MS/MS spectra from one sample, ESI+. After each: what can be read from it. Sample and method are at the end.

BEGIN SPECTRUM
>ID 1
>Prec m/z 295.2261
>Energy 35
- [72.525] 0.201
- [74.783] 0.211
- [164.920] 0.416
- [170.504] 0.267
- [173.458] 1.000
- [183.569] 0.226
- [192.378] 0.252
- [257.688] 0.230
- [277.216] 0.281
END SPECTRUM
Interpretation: Mass differences fit H2O to 277.216. The ion is C18H31O3+. This scan alone may not settle the call. Much of the strong signal is not assigned to this ion. RT = 14.9 min

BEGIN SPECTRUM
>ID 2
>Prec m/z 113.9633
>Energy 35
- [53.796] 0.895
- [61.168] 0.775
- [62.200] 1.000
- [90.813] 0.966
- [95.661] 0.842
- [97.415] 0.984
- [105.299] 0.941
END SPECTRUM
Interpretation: Probably not a sample metabolite as such: iron adduct ion, FeC2H4NO+. This scan alone may not settle the call. The spectrum may be mixed. RT = 15.0 min

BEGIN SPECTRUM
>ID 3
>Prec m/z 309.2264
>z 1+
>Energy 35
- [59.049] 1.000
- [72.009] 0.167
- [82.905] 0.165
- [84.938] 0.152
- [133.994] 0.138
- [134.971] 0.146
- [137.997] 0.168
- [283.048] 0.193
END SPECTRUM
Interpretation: [M+H]+ of C15H32O6; best candidate, uncertain: PPG (5), CC(O)COC(C)COC(C)COC(C)COC(C)CO. Much of the strong signal is not assigned to this ion. RT = 14.9 min

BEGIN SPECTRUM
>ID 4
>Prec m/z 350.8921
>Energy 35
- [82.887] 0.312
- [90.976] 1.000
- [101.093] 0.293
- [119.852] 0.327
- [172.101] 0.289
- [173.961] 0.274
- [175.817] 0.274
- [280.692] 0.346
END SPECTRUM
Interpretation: Reads as inorganic or metal-containing ion. RT = 15.0 min

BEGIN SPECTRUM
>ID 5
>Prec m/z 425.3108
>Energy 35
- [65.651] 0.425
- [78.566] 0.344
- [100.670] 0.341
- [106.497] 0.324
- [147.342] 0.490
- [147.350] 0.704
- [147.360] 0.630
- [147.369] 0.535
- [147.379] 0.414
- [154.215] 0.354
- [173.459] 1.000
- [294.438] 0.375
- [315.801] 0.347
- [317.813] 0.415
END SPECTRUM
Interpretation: Best ion formula, uncertain: C21H45O8+. This scan alone may not settle the call. Much of the strong signal is not assigned to this ion. RT = 15.0 min

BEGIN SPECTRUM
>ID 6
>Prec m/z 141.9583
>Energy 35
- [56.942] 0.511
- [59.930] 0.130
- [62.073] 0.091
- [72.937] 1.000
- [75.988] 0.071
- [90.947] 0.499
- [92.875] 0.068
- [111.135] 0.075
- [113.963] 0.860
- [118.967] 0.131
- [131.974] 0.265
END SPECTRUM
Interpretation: Reads as inorganic or metal-containing ion. RT = 14.9 min

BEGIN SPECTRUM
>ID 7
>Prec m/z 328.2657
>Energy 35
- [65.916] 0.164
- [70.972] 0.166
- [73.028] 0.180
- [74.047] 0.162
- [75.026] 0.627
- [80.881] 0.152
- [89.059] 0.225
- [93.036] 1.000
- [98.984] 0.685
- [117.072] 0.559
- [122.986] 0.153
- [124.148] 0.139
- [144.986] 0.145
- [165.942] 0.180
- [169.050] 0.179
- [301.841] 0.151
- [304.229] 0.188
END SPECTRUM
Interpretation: No confident formula. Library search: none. The spectrum may be mixed. RT = 15.0 min

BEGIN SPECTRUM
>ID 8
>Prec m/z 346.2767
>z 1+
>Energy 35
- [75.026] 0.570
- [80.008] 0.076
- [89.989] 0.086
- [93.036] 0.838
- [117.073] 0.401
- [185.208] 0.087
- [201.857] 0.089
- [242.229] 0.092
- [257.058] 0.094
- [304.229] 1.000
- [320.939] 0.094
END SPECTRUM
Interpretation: Mass differences fit C3H6 to 304.229. Formula candidates: C19H40NO2S+, score 0.30. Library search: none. RT = 15.0 min

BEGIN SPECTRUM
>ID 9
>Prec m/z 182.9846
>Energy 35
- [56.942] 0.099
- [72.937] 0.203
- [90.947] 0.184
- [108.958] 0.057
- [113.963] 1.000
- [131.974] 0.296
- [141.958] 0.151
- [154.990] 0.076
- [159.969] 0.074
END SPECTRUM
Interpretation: Reads as inorganic or metal-containing ion. RT = 15.0 min

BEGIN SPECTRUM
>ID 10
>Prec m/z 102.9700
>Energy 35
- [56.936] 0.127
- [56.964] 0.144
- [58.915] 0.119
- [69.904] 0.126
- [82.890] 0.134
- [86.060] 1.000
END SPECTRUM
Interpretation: Reads as inorganic or metal-containing ion. RT = 14.9 min

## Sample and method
Organism or sample type: Homo sapiens
Acquired on: Obitrap ID-X Tribrid
Material: tibial bone
Time: 872 days post-mortem
Clinical group: deceased body donor
Method: HILIC, positive ESI, metabolomics
Decomposition stage: Skeletonised
Project: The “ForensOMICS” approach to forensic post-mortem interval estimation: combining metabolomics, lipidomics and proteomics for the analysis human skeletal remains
